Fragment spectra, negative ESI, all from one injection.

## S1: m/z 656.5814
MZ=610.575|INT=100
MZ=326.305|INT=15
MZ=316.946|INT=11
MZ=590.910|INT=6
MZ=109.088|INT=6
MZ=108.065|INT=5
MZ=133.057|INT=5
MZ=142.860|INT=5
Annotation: Tentative composition C39H78NO6-. Likely class: Sphingolipids. RT 8.8 min. Energy setting: 35.
Peak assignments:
108.065 C3H10NO3-
326.305 C20H40NO2-
610.575 C38H76NO4-

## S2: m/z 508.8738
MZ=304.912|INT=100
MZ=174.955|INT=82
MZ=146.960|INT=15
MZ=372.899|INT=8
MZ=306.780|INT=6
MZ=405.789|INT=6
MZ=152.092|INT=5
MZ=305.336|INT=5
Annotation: Reads as inorganic or metal-containing ion. The spectrum may be mixed. RT 8.9 min. Energy setting: 35.

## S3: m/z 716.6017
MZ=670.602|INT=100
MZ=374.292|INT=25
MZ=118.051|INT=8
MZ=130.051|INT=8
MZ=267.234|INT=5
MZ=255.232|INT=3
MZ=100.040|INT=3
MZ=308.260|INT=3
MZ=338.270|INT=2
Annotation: Tentative composition C41H82NO8-. RT 8.7 min. Energy setting: 35.
Peak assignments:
118.051 C4H8NO3-
130.051 C5H8NO3-
267.234 C17H31O2-
374.292 C20H40NO5-
670.602 C40H80NO6-

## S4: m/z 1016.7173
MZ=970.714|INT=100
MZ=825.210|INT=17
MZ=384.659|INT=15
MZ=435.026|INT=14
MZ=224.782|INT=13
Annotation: The ion is C55H102NO15-. Likely class: Sphingolipids. A better scan would help confirm this. RT 8.8 min. Energy setting: 35.
Peak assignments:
970.714 C54H100NO13-

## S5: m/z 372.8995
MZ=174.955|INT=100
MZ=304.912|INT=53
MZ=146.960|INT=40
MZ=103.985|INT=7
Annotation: Reads as inorganic or metal-containing ion. RT 8.8 min. Energy setting: 35.

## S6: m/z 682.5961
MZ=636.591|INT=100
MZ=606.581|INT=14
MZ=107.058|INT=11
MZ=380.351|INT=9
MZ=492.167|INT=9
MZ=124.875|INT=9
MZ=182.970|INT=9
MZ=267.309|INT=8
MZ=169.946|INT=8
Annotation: Tentative composition C41H80NO6-. RT 8.8 min. Energy setting: 35.
Peak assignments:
380.351 C24H46NO2-
606.581 C39H76NO3-
636.591 C40H78NO4-

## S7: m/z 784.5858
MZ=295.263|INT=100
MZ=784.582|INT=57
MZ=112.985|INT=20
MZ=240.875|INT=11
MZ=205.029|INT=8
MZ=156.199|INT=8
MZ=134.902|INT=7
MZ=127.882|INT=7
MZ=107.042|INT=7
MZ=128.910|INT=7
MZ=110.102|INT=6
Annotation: Tentative composition C44H83NO8P-. RT 8.8 min. Energy setting: 35.
Peak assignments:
295.263 C19H35O2-
784.582 C44H83NO8P- (precursor)

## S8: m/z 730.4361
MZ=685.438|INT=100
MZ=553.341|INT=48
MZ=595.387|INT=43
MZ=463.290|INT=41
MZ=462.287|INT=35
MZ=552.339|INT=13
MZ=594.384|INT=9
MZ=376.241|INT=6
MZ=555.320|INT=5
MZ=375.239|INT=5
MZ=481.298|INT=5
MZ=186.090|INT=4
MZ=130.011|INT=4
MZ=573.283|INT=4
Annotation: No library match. Formula candidates: C37H64NO13- (77% of fragment height). RT 8.7 min. Energy setting: 35.

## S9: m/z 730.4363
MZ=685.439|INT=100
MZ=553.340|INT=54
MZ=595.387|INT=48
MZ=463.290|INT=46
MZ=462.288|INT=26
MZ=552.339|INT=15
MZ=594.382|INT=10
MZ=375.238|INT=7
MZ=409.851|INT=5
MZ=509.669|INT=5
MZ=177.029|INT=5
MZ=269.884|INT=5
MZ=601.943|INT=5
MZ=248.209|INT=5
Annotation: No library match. Formula candidates: C37H64NO13- (74% of fragment height). If C37H64NO13-: fragments: 595.387 C33H55O9-, 553.340 C30H49O9-, 552.339 C26H50NO11-, 463.290 C23H43O9-, 462.288 C26H40NO6-, 375.238 C19H35O7-. RT 8.8 min. Energy setting: 35.

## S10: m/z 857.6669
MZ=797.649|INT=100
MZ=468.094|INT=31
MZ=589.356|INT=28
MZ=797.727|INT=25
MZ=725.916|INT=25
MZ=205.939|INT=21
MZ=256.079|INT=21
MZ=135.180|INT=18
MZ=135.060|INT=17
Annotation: The ion is C48H94N2O8P-. A better scan would help confirm this. RT 8.8 min. Energy setting: 35.

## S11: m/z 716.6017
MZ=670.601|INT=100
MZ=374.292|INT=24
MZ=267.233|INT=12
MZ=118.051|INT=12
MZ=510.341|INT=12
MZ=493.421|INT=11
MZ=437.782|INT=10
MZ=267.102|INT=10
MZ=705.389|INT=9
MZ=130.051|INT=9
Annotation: Tentative composition C41H82NO8-. RT 8.8 min. Energy setting: 35.
Peak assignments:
118.051 C4H8NO3-
130.051 C5H8NO3-
267.233 C17H31O2-
374.292 C20H40NO5-
670.601 C40H80NO6-

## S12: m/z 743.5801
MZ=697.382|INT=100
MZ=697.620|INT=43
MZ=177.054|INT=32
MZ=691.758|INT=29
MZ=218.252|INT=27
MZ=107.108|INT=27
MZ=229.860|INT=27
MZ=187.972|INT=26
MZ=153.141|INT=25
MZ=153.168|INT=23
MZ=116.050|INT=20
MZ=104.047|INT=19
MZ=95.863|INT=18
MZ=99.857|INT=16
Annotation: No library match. No formula scored well. RT 8.9 min. Energy setting: 35.

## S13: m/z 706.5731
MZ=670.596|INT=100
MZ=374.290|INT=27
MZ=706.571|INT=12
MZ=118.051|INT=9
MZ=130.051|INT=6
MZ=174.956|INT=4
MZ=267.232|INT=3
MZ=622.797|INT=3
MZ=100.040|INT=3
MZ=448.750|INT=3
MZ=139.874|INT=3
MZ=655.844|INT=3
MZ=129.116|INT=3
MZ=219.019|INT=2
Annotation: A weak lead: Cer 40:0;O5, C40H81NO6, [M+Cl]-. This ion alone may not settle the call. RT 8.8 min. Energy setting: 35.
Peak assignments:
118.051 C4H8NO3-
130.051 C5H8NO3-
374.290 C20H40NO5-
670.596 C40H80NO6-
706.571 C40H81ClNO6- (precursor)

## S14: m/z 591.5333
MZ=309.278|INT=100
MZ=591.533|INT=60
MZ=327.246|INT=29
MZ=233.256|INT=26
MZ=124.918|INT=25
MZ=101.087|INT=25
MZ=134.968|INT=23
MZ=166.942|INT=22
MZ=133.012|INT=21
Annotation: Tentatively 12-[(Z)-icos-11-enoyl]oxyoctadecanoic acid, CCCCCCCCC=CCCCCCCCCCC(=O)OC(CCCCCC)CCCCCCCCCCC(=O)O or a related isomer (C38H72O4, [M-H]-). RT 8.9 min. Energy setting: 35.

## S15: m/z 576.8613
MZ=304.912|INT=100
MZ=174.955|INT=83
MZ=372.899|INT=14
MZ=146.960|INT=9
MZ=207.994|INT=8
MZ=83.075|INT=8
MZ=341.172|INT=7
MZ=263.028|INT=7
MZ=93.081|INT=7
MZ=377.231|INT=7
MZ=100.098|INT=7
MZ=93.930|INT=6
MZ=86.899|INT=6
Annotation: Reads as inorganic or metal-containing ion. RT 8.8 min. Energy setting: 35.

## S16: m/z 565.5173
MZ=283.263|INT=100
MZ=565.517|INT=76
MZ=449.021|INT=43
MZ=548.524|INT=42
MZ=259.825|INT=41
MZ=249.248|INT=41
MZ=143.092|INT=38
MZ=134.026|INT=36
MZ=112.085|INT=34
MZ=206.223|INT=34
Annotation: Tentative composition C36H69O4-. A better scan would help confirm this. Some main peaks are unassigned, so the spectrum may be mixed. RT 8.8 min. Energy setting: 35.

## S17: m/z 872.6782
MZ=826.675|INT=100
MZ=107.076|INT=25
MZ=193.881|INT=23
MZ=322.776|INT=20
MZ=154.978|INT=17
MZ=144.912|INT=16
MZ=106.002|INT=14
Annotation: Tentative composition C49H94NO11-. Some main peaks are unassigned, so the spectrum may be mixed. RT 8.8 min. Energy setting: 35.

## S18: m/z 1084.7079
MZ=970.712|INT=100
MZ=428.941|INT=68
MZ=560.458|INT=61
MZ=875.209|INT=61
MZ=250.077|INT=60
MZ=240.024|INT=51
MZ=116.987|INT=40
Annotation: Tentative composition C56H103NNaO17-. This ion alone may not settle the call. RT 8.9 min. Energy setting: 35.

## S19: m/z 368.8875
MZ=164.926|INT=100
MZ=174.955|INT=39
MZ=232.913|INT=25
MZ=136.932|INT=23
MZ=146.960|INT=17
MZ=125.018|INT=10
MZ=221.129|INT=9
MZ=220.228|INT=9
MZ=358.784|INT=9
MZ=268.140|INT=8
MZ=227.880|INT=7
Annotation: Reads as inorganic or metal-containing ion. The spectrum may be mixed. RT 8.8 min. Energy setting: 35.

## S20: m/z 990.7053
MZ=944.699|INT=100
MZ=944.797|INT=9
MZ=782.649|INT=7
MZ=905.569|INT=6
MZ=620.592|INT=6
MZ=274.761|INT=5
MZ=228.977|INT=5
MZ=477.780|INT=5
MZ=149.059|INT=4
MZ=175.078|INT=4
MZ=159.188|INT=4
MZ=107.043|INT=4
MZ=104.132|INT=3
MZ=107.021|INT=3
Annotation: Tentative composition C53H100NO15-. A better scan would help confirm this. RT 8.9 min. Energy setting: 35.
Peak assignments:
149.059 C9H9O2-
620.592 C40H78NO3-
782.649 C46H88NO8-
944.699 C52H98NO13-

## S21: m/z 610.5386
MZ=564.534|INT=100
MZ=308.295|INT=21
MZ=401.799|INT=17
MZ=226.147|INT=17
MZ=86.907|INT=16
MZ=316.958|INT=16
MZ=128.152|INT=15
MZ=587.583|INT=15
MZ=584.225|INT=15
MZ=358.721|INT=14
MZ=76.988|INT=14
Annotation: Tentative composition C37H72NO5-. RT 8.7 min. Energy setting: 35.
Peak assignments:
76.988 CHO4-
308.295 C20H38NO-
564.534 C36H70NO3-

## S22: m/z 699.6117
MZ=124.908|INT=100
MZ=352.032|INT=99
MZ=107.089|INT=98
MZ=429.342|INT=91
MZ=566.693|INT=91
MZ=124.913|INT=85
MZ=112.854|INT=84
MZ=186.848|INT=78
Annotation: Reads as inorganic or metal-containing ion. RT 8.8 min. Energy setting: 35.

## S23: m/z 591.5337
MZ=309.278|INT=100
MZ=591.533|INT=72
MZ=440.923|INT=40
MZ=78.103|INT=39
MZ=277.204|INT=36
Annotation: Tentative composition C38H71O4-. RT 8.8 min. Energy setting: 35.

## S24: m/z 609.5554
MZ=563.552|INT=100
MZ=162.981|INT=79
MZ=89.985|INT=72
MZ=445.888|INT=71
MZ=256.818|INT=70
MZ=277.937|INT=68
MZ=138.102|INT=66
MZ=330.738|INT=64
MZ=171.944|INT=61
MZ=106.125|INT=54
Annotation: The ion is C37H73N2O4-. A better scan would help confirm this. Some main peaks are unassigned, so the spectrum may be mixed. RT 8.8 min. Energy setting: 35.

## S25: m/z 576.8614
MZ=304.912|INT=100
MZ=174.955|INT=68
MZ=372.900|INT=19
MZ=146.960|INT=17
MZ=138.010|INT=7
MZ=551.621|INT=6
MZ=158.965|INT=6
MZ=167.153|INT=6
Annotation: Reads as inorganic or metal-containing ion. RT 8.8 min. Energy setting: 35.

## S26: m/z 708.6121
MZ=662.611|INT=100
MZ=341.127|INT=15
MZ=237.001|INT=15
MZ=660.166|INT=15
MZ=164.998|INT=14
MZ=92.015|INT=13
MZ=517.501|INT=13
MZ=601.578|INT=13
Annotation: A weak lead: Cer 42:2;O3, C42H81NO4, [M+HCOO]-. RT 8.9 min. Energy setting: 35.
Peak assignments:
517.501 C35H65O2-
601.578 C37H77O5-
662.611 C42H80NO4-

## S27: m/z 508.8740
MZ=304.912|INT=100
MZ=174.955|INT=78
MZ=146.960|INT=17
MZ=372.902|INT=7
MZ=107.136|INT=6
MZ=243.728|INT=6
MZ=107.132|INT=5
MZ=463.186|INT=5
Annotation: Reads as inorganic or metal-containing ion. The spectrum may be mixed. RT 8.8 min. Energy setting: 35.

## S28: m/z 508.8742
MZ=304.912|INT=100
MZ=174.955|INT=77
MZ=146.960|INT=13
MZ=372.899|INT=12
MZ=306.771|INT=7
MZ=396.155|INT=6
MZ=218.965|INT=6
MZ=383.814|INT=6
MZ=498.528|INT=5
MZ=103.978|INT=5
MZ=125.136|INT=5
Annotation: Reads as inorganic or metal-containing ion. The spectrum may be mixed. RT 8.7 min. Energy setting: 35.

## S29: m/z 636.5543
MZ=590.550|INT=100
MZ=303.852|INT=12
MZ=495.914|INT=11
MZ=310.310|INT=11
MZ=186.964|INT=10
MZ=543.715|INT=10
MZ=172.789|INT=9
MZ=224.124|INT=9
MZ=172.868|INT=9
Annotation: Tentative composition C39H74NO5-. RT 8.7 min. Energy setting: 35.
Peak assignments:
310.310 C20H40NO-
590.550 C38H72NO3-

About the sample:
Organism or sample type: Homo sapiens
Mass spectrometer: Obitrap ID-X Tribrid
Method: HILIC, negative ESI, metabolomics
Clinical group: deceased body donor
Material: tibial bone
Time: 834 days post-mortem
Decomposition stage: Skeletonised
Project: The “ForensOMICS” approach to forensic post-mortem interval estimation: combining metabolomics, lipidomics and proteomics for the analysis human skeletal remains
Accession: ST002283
